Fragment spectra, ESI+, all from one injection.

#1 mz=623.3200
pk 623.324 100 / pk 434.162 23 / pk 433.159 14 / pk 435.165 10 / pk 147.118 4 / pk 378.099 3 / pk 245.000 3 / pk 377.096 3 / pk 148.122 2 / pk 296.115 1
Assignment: Ion formula probably C33H51O7P2+. What was isolated is the M+2 isotope of that ion. (p = 0.55). Eluted at 38.3 min.

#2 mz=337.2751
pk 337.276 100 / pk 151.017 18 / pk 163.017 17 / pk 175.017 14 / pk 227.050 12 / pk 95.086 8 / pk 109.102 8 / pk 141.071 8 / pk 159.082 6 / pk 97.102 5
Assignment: Ion formula probably C21H37O3+. Eluted at 38.5 min.

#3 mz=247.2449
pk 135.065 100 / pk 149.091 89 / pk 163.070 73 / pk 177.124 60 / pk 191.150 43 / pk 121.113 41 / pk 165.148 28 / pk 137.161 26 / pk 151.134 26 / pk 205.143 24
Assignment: The ion is C18H31+. This scan alone may not settle the call. Some main peaks are unassigned, so the spectrum may be mixed. Eluted at 38.8 min.

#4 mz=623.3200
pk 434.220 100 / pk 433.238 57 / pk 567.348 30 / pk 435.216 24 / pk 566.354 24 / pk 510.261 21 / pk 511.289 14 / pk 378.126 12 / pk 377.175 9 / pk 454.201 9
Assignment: Ion formula probably C33H51O7P2+. What was isolated is the M+2 isotope of that ion. Eluted at 39.3 min.

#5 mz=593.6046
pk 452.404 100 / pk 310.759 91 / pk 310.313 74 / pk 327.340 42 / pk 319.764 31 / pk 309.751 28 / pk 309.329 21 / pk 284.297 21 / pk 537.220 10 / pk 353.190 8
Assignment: Ion formula probably C38H77N2O2+. Eluted at 39.7 min.

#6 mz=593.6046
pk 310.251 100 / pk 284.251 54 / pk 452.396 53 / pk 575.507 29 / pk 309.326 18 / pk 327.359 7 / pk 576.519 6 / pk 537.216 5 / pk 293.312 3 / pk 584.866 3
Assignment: Ion formula probably C38H77N2O2+. This scan alone may not settle the call. Eluted at 39.7 min.

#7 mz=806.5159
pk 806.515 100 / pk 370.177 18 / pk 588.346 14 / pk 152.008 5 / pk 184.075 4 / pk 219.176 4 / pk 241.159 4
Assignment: [M+Na]+ of C48H69N3O6; a weak lead is CC(C)Cc1cc(Cn2c(=O)n(Cc3cc(CC(C)C)c(O)c(C(C)(C)C)c3)c(=O)n(Cc3cc(CC(C)C)c(O)c(C(C)(C)C)c3)c2=O)cc(C(C)(C)C)c1O or something close to it. Likely class: Benzene and substituted derivatives. (p = 0.51). Eluted at 40.2 min.
Chance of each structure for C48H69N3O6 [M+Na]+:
Irganox 3114, CC(C)(C)c1cc(Cn2c(=O)n(Cc3cc(C(C)(C)C)c(O)c(C(C)(C)C)c3)c(=O)n(Cc3cc(C(C)(C)C)c(O)c(C(C)(C)C)c3)c2=O)cc(C(C)(C)C)c1O: 30%
CC(C)Cc1cc(Cn2c(=O)n(Cc3cc(CC(C)C)c(O)c(C(C)(C)C)c3)c(=O)n(Cc3cc(CC(C)C)c(O)c(C(C)(C)C)c3)c2=O)cc(C(C)(C)C)c1O: 3%
none of these: 67%
Fragment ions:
806.515 = C48H69N3NaO6+ (precursor)
152.008 = C3H3N3NaO3+

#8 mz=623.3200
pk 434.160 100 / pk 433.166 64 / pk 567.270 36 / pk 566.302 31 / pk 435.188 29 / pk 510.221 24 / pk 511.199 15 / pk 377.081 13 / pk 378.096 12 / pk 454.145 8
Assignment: Ion formula probably C33H51O7P2+. What was isolated is the M+2 isotope of that ion. Eluted at 40.6 min.

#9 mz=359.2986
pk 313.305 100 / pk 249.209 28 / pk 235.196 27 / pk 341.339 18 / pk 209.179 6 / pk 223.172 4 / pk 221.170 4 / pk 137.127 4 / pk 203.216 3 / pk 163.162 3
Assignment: The ion is C24H39O2+. This scan alone may not settle the call. Some main peaks are unassigned, so the spectrum may be mixed. Eluted at 41.0 min.

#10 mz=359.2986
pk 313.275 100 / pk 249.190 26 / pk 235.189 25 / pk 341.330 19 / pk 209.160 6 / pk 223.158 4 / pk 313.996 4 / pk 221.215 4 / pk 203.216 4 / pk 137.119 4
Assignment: The ion is C24H39O2+. This scan alone may not settle the call. Some main peaks are unassigned, so the spectrum may be mixed. Eluted at 41.0 min.

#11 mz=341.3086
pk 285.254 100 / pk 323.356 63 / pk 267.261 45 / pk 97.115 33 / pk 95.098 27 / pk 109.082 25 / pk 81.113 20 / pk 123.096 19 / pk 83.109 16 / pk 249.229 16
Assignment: Ion formula probably C21H41O3+. This scan alone may not settle the call. Some main peaks are unassigned, so the spectrum may be mixed. Eluted at 41.3 min.

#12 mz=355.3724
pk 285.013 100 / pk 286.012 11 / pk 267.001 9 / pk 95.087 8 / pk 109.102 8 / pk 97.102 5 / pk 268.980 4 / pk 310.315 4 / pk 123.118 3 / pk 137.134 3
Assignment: Likely siloxane background ion. (p = 0.95). Eluted at 41.4 min.

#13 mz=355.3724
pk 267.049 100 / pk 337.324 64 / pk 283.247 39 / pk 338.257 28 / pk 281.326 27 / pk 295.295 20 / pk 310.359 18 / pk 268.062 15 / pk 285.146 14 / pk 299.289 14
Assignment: Likely siloxane background ion. This scan alone may not settle the call. (p = 0.93). Eluted at 41.5 min.

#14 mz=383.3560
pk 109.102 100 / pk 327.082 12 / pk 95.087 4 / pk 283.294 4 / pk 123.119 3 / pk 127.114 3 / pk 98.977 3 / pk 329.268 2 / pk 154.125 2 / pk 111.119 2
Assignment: C24H47O3+; most likely C24H46O3 as [M+H]+. No structure assigned. This scan alone may not settle the call. (p = 0.75). Eluted at 41.5 min.
Fragment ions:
109.102 = C8H13+
95.087 = C7H11+

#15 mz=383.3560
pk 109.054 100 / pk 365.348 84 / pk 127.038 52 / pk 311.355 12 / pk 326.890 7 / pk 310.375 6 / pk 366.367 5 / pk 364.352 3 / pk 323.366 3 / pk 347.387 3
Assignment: Ion formula probably C24H47O3+. This scan alone may not settle the call. Eluted at 41.6 min.

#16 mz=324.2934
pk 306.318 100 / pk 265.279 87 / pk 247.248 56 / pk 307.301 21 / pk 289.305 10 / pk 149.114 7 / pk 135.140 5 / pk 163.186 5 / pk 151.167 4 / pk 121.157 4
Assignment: Ion formula probably C20H38NO2+. This scan alone may not settle the call. Eluted at 41.7 min.

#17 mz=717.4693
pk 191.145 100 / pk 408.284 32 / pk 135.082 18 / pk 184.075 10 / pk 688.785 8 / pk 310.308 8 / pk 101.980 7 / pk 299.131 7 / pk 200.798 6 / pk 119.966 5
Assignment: [M+NH4]+ of C42H57N3O6, probably Antioxidant TH-1790, Cc1cc(C(C)(C)C)c(O)c(C)c1Cn1c(=O)n(Cc2c(C)cc(C(C)(C)C)c(O)c2C)c(=O)n(Cc2c(C)cc(C(C)(C)C)c(O)c2C)c1=O. This scan alone may not settle the call. (p = 0.72). Eluted at 41.7 min.
Chance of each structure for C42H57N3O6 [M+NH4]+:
Antioxidant TH-1790, Cc1cc(C(C)(C)C)c(O)c(C)c1Cn1c(=O)n(Cc2c(C)cc(C(C)(C)C)c(O)c2C)c(=O)n(Cc2c(C)cc(C(C)(C)C)c(O)c2C)c1=O: 72%
none of these: 28%
Fragment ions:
191.145 = C13H19O+
135.082 = C9H11O+

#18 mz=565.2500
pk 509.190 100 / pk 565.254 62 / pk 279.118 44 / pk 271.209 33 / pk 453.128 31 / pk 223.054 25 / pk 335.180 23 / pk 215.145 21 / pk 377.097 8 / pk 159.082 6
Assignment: Ion formula probably C29H43O7P2+. (p = 0.58). Eluted at 42.4 min.
Fragment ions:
565.254 = C29H43O7P2+ (precursor)
509.190 = C25H35O7P2+ (loss of C4H8)
453.128 = C21H27O7P2+
377.097 = C15H23O7P2+
271.209 = C19H27O+
215.145 = C15H19O+
159.082 = C11H11O+

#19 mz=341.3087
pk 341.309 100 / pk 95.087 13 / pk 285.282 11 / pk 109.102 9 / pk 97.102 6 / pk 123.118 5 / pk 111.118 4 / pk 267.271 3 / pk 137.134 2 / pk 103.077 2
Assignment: Likely the lipid MG 18:0 (C21H42O4, [M+H-H2O]+). (p = 0.83). Eluted at 42.4 min.
Fragment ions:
341.309 = C21H41O3+ (precursor)
285.282 = C18H37O2+ (loss of C3H4O)
267.271 = C18H35O+ (loss of C3H6O2)
137.134 = C10H17+
123.118 = C9H15+
111.118 = C8H15+
109.102 = C8H13+
103.077 = C5H11O2+
97.102 = C7H13+
95.087 = C7H11+

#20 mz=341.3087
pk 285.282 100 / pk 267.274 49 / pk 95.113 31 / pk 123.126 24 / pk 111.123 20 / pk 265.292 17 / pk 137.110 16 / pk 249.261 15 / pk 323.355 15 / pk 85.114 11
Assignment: Likely the lipid MG 18:0 (C21H42O4, [M+H-H2O]+). This scan alone may not settle the call. (p = 0.79). Eluted at 42.4 min.
Fragment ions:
285.282 = C18H37O2+ (loss of C3H4O)
267.274 = C18H35O+ (loss of C3H6O2)
265.292 = C19H37+ (loss of C2H4O3)
249.261 = C18H33+ (loss of C3H8O3)

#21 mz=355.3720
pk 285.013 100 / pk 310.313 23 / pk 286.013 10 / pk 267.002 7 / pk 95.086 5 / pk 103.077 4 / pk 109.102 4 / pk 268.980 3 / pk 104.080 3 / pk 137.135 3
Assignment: Likely siloxane background ion. (p = 0.95). Eluted at 42.5 min.

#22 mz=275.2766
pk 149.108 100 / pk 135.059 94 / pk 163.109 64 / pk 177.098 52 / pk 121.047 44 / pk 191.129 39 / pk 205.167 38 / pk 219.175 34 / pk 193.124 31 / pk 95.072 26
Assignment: The ion is C20H35+. This scan alone may not settle the call. Some main peaks are unassigned, so the spectrum may be mixed. Eluted at 42.6 min.

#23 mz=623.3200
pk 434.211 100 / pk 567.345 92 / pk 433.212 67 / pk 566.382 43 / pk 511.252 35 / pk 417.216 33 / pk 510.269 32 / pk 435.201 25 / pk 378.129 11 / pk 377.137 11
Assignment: Ion formula probably C33H51O7P2+. What was isolated is the M+2 isotope of that ion. Eluted at 42.7 min.

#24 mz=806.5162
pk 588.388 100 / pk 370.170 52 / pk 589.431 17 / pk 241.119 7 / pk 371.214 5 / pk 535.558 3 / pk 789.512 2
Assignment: C48H69N3NaO6+; most likely C48H69N3O6 as [M+Na]+. No structure assigned. Likely class: Benzene and substituted derivatives. This scan alone may not settle the call. (p = 0.75). Eluted at 42.8 min.
Chance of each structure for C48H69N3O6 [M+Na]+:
Irganox 3114, CC(C)(C)c1cc(Cn2c(=O)n(Cc3cc(C(C)(C)C)c(O)c(C(C)(C)C)c3)c(=O)n(Cc3cc(C(C)(C)C)c(O)c(C(C)(C)C)c3)c2=O)cc(C(C)(C)C)c1O: 30%
none of these: 70%

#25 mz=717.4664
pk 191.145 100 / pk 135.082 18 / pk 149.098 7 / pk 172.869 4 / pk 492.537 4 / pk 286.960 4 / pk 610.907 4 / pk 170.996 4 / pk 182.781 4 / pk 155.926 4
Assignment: [M+NH4]+ of C42H57N3O6; probably Antioxidant TH-1790, Cc1cc(C(C)(C)C)c(O)c(C)c1Cn1c(=O)n(Cc2c(C)cc(C(C)(C)C)c(O)c2C)c(=O)n(Cc2c(C)cc(C(C)(C)C)c(O)c2C)c1=O or a near isomer. (p = 0.75). Eluted at 42.8 min.
Chance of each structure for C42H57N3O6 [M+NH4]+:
Antioxidant TH-1790, Cc1cc(C(C)(C)C)c(O)c(C)c1Cn1c(=O)n(Cc2c(C)cc(C(C)(C)C)c(O)c2C)c(=O)n(Cc2c(C)cc(C(C)(C)C)c(O)c2C)c1=O: 40%
none of these: 60%
Fragment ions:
191.145 = C13H19O+
149.098 = C10H13O+
135.082 = C9H11O+

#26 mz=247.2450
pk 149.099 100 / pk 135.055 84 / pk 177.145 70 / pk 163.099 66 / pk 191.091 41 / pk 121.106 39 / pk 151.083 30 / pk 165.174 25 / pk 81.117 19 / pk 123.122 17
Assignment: The ion is C18H31+. This scan alone may not settle the call. Some main peaks are unassigned, so the spectrum may be mixed. Eluted at 42.8 min.

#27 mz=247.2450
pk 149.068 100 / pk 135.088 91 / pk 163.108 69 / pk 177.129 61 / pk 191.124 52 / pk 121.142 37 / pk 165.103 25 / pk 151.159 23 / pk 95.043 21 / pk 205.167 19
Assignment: The ion is C18H31+. This scan alone may not settle the call. Some main peaks are unassigned, so the spectrum may be mixed. Eluted at 42.9 min.

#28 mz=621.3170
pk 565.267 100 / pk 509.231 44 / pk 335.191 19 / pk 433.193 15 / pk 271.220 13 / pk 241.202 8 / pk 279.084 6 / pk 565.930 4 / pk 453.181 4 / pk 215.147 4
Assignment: The ion is C33H51O7P2+. This scan alone may not settle the call. Eluted at 43.2 min.

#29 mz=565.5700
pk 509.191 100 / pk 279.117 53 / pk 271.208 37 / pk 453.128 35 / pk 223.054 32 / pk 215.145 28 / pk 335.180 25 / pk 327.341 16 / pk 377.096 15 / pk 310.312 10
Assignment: Ion formula probably C36H73N2O2+. Eluted at 43.5 min.

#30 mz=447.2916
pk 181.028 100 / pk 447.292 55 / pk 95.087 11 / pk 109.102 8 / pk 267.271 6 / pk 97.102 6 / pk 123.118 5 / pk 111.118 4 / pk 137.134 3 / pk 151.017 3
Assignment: C23H44O6P+; most likely C23H43O6P as [M+H]+. No structure assigned. (p = 0.71). Eluted at 43.5 min.
Chance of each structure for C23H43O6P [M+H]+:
CCCCCCCCCCCCCCCCCC(=O)OCC12COP(=O)(OC1)OC2 (in silico): 17%
none of these: 83%
Fragment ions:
447.292 = C23H44O6P+ (precursor)
267.271 = C18H35O+
181.028 = C5H10O5P+
123.118 = C9H15+
109.102 = C8H13+
97.102 = C7H13+
95.087 = C7H11+

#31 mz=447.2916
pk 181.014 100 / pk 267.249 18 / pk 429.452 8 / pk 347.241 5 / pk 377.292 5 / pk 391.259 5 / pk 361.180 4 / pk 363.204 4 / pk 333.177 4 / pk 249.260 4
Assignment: Ion formula probably C23H44O6P+. This scan alone may not settle the call. Eluted at 43.6 min.

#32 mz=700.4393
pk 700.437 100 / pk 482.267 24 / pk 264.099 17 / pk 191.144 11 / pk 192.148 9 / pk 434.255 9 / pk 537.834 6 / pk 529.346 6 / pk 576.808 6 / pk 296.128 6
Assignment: [M+H]+ of C42H57N3O6; best candidate, uncertain: Antioxidant TH-1790, Cc1cc(C(C)(C)C)c(O)c(C)c1Cn1c(=O)n(Cc2c(C)cc(C(C)(C)C)c(O)c2C)c(=O)n(Cc2c(C)cc(C(C)(C)C)c(O)c2C)c1=O. Likely class: Benzene and substituted derivatives. This ion alone may not settle the call. (p = 0.53). Eluted at 43.6 min.
Fragment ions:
700.437 = C42H58N3O6+ (precursor)
482.267 = C27H36N3O5+
264.099 = C12H14N3O4+
191.144 = C13H19O+

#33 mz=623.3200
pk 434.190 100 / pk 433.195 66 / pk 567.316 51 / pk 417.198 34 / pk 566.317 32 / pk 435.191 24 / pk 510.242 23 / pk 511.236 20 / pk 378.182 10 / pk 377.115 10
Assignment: Ion formula probably C33H51O7P2+. What was isolated is the M+2 isotope of that ion. Eluted at 43.7 min.

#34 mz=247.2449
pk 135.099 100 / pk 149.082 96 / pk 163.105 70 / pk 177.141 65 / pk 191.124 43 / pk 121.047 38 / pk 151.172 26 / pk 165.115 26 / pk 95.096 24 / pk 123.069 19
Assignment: The ion is C18H31+. This scan alone may not settle the call. Some main peaks are unassigned, so the spectrum may be mixed. Eluted at 44.0 min.

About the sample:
Organism: Mus musculus
Instrument: LTQ Orbitrap Velos
Preparation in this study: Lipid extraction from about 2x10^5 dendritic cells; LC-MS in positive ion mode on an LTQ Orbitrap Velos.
Time: 0 h
Material: dendritic cells
Method: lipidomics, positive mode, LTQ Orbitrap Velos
Treatment: untreated
Title: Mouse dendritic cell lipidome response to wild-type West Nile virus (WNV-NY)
